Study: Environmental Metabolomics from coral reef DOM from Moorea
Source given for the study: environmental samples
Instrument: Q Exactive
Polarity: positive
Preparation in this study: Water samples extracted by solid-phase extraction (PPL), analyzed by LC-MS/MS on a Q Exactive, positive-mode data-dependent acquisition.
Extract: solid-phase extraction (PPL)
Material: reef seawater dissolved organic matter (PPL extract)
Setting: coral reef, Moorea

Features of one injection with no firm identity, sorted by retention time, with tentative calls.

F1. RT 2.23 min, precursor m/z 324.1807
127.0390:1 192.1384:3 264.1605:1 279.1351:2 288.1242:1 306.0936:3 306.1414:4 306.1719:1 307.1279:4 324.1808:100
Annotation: Ion formula probably C17H26NO5+. This scan alone may not settle the call.

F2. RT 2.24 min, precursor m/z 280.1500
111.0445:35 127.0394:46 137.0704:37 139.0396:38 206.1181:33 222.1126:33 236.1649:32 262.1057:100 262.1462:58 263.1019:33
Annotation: No formula scored well. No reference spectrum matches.

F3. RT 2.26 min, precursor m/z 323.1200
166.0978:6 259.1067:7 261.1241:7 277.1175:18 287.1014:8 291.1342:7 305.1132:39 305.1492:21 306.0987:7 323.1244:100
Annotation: No formula scored well. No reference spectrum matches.

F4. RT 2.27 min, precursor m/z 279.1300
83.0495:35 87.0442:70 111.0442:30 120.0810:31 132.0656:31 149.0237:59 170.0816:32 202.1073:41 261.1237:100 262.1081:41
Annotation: By mass alone: 170.0816 C8H12NO3+, 132.0656 C5H10NO3+, 120.0810 C8H10N+, 111.0442 C6H7O2+, 87.0442 C4H7O2+, 83.0495 C5H7O+. No formula scored well. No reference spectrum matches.

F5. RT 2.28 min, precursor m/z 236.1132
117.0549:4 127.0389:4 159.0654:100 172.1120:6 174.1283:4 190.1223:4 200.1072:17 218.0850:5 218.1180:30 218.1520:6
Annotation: [M+NH4]+ of C9H14O6, probably triacetin, CC(=O)OCC(COC(C)=O)OC(C)=O.
Peak formulas, by exact mass: 159.0654 C7H11O4+
Possible structures for C9H14O6 [M+NH4]+ (probability): triacetin, CC(=O)OCC(COC(C)=O)OC(C)=O 0.81; 1,1-diacetyloxypropan-2-yl acetate, CC(=O)OC(C)C(OC(C)=O)OC(C)=O 0.04; other 0.15

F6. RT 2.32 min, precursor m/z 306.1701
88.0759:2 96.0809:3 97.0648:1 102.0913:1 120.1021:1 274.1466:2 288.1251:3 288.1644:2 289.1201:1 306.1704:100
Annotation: Ion formula probably C17H24NO4+.
Peak formulas, by exact mass: 88.0759 C4H10NO+; 96.0809 C6H10N+; 97.0648 C6H9O+; 102.0913 C5H12NO+; 120.1021 C5H14NO2+; 306.1704 precursor

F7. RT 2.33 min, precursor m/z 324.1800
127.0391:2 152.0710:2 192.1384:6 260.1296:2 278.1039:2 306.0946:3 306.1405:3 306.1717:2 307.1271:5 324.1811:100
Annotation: Ion formula probably C17H26NO5+. This scan alone may not settle the call.

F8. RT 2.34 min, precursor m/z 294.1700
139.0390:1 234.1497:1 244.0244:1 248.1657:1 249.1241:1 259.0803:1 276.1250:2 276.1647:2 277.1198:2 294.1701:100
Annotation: Composition C16H24NO4+; not identified further. This scan alone may not settle the call.

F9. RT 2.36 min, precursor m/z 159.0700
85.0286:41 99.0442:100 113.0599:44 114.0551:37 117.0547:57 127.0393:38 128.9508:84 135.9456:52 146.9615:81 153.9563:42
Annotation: Reads as inorganic or metal-containing ion. This scan alone may not settle the call.

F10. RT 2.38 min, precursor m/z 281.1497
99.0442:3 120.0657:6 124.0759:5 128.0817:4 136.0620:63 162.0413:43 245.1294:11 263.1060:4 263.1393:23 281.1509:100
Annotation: Ion formula probably C14H21N2O4+.

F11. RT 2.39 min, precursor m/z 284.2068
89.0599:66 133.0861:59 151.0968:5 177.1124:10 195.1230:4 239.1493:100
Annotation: Tentatively 3,6,9,12,15-Pentaoxaheptadecan-1-ol, CCOCCOCCOCCOCCOCCO (C12H26O6, [M+NH4]+).
Peak formulas, by exact mass: 89.0599 C4H9O2+; 133.0861 C6H13O3+; 151.0968 C6H15O4+; 195.1230 C8H19O5+; 239.1493 C10H23O6+
Possible structures for C12H26O6 [M+NH4]+ (probability): 3,6,9,12,15-Pentaoxaheptadecan-1-ol, CCOCCOCCOCCOCCOCCO 0.55; other 0.45

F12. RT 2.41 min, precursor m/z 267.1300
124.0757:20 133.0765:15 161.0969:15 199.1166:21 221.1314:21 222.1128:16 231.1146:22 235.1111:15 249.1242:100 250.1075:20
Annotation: Reads as calcium adduct ion (CaC10H27O3S+).

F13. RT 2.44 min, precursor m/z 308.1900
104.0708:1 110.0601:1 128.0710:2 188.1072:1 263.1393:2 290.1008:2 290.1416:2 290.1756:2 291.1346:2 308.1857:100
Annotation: By mass alone: 104.0708 C4H10NO2+. No formula scored well. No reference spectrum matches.

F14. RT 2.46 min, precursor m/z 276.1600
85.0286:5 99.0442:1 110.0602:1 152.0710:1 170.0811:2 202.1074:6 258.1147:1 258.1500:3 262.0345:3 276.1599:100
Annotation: Ion formula probably C16H22NO3+.
Peak formulas, by exact mass: 85.0286 C4H5O2+; 99.0442 C5H7O2+; 110.0602 C6H8NO+; 152.0710 C8H10NO2+; 170.0811 C8H12NO3+; 258.1500 C16H20NO2+; 276.1599 precursor

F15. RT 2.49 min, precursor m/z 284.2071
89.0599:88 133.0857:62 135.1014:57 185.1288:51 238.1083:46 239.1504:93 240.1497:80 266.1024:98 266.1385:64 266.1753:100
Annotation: Ion formula probably C12H30NO6+.

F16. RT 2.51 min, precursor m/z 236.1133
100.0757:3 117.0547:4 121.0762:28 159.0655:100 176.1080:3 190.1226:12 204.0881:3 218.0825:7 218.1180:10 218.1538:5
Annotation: [M+NH4]+ of C9H14O6, probably triacetin, CC(=O)OCC(COC(C)=O)OC(C)=O.
Peak formulas, by exact mass: 159.0655 C7H11O4+
Possible structures for C9H14O6 [M+NH4]+ (probability): triacetin, CC(=O)OCC(COC(C)=O)OC(C)=O 0.78; 1,1-diacetyloxypropan-2-yl acetate, CC(=O)OC(C)C(OC(C)=O)OC(C)=O 0.04; other 0.18

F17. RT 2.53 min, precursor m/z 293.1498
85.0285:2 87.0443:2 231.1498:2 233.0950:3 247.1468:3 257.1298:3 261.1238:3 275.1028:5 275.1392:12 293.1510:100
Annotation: Composition C15H21N2O4+; not identified further. This scan alone may not settle the call.
Peak formulas, by exact mass: 85.0285 C4H5O2+; 87.0443 C4H7O2+; 231.1498 C14H19N2O+; 257.1298 C15H17N2O2+; 261.1238 C14H17N2O3+; 275.1392 C15H19N2O3+; 293.1510 precursor

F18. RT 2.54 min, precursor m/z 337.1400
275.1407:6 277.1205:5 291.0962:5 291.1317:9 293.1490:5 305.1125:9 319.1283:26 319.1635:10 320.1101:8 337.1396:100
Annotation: Ion C16H21N2O6+, likely [M+H]+ of C16H20N2O6; structure open.
Peak formulas, by exact mass: 293.1490 C15H21N2O4+; 305.1125 C15H17N2O5+; 319.1283 C16H19N2O5+; 337.1396 precursor

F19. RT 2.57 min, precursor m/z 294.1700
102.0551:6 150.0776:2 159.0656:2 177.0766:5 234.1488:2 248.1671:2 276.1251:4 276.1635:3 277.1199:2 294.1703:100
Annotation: Composition C16H24NO4+; not identified further. This scan alone may not settle the call.
Peak formulas, by exact mass: 102.0551 C4H8NO2+; 159.0656 C7H11O4+; 234.1488 C14H20NO2+; 294.1703 precursor

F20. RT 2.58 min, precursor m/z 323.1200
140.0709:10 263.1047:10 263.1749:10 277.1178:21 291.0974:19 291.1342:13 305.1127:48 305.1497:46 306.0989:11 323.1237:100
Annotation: By mass alone: 140.0709 C7H10NO2+. No formula scored well. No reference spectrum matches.

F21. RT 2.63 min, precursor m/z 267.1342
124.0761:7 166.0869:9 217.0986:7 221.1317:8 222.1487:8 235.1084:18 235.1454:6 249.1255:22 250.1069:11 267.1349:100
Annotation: Ion formula probably C13H19N2O4+. This scan alone may not settle the call.
Peak formulas, by exact mass: 124.0761 C7H10NO+; 166.0869 C9H12NO2+; 235.1084 C12H15N2O3+; 250.1069 C13H16NO4+; 267.1349 precursor

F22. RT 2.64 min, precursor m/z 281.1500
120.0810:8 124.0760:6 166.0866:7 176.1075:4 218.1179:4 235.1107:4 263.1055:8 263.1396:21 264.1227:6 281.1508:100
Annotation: Ion formula probably C14H21N2O4+.
Peak formulas, by exact mass: 120.0810 C8H10N+; 124.0760 C7H10NO+; 166.0866 C9H12NO2+; 176.1075 C11H14NO+; 218.1179 C13H16NO2+; 263.1396 C14H19N2O3+; 264.1227 C14H18NO4+; 281.1508 precursor

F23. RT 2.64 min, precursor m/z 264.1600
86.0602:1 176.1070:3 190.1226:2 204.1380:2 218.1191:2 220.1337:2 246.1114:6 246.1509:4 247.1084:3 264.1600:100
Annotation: Ion formula probably C15H22NO3+.
Peak formulas, by exact mass: 86.0602 C4H8NO+; 176.1070 C11H14NO+; 190.1226 C12H16NO+; 204.1380 C13H18NO+; 220.1337 C13H18NO2+; 264.1600 precursor

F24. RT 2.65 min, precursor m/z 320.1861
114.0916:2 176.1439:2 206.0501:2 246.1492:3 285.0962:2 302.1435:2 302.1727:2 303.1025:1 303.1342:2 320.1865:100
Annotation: Ion formula probably C18H26NO4+.

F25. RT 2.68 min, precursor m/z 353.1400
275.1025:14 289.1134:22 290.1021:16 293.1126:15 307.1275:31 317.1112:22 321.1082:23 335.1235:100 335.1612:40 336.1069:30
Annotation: Reads as metal adduct ion.

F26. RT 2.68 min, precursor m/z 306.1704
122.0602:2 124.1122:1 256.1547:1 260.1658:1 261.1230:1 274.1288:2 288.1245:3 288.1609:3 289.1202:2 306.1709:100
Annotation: Ion C17H24NO4+, likely [M+H]+ of C17H23NO4; structure open.
Peak formulas, by exact mass: 122.0602 C7H8NO+; 124.1122 C8H14N+; 256.1547 C13H22NO4+; 260.1658 C16H22NO2+; 288.1609 C17H22NO3+; 306.1709 precursor

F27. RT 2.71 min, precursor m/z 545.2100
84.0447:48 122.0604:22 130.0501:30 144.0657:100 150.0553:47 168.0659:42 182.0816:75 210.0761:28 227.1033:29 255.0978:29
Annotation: Ion C22H33N4O12+, likely [M+H]+ of C22H32N4O12; structure open.
Peak formulas, by exact mass: 84.0447 C4H6NO+; 122.0604 C7H8NO+; 130.0501 C5H8NO3+; 144.0657 C6H10NO3+; 150.0553 C8H8NO2+; 168.0659 C8H10NO3+; 182.0816 C9H12NO3+; 210.0761 C10H12NO4+; 227.1033 C10H15N2O4+; 255.0978 C11H15N2O5+

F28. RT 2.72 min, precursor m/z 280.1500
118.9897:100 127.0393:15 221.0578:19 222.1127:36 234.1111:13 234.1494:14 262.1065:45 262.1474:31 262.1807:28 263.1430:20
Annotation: No formula scored well. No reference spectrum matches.

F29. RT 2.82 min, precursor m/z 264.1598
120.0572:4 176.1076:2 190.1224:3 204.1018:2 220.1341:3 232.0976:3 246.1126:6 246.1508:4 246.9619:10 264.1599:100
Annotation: Composition C15H22NO3+; not identified further.
Peak formulas, by exact mass: 120.0572 C8H8O+•; 176.1076 C11H14NO+; 190.1224 C12H16NO+; 204.1018 C12H14NO2+; 220.1341 C13H18NO2+; 264.1599 precursor

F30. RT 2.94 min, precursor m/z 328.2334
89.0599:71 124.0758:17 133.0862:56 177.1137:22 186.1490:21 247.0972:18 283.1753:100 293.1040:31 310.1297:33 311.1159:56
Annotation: Ion C14H34NO7+, likely [M+NH4]+ of C14H30O7; structure open.

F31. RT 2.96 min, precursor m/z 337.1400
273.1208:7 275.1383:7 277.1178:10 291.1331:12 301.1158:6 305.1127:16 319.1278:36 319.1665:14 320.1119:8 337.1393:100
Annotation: Ion formula probably C16H21N2O6+.
Peak formulas, by exact mass: 273.1208 C12H19NO6+•; 275.1383 C15H19N2O3+; 277.1178 C14H17N2O4+; 305.1127 C15H17N2O5+; 337.1393 precursor

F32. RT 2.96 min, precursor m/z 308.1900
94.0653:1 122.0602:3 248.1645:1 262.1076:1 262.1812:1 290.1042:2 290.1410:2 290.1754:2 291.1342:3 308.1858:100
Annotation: By mass alone: 94.0653 C6H8N+. No formula scored well. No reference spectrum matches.

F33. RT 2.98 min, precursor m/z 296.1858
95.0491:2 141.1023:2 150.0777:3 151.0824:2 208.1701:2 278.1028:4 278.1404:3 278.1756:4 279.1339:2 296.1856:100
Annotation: Ion formula probably C16H26NO4+. This scan alone may not settle the call.

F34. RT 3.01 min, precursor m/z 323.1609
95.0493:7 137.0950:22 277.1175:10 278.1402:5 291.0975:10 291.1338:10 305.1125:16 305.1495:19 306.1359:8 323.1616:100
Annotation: Ion formula probably C16H23N2O5+. This scan alone may not settle the call.
Peak formulas, by exact mass: 95.0493 C6H7O+; 278.1402 C15H20NO4+; 291.1338 C15H19N2O4+; 305.1495 C16H21N2O4+; 323.1616 precursor
